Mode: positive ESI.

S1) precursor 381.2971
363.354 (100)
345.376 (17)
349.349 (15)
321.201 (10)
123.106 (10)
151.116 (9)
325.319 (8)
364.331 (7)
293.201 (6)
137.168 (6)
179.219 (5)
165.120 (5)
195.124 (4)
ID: Ion formula probably C21H42NaO4+. This scan alone may not settle the call. Observed at 32.2 min.

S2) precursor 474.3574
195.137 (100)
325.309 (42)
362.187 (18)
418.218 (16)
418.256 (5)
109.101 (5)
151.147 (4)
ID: Ion formula probably C29H48NO4+. Observed at 32.3 min.
Annotated peaks: 109.101 = C8H13+ | 151.147 = C11H19+ | 195.137 = C12H19O2+ | 325.309 = C21H41O2+

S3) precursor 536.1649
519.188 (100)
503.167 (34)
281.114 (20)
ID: Reads as siloxane background ion. This scan alone may not settle the call. Observed at 32.3 min.

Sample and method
Organism or sample type: Homo sapiens
Acquired on: LTQ Orbitrap Velos
Treatment: mock infection (control)
Material: primary lung fibroblasts
Method: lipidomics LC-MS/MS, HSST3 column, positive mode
Time: 12 h
Study: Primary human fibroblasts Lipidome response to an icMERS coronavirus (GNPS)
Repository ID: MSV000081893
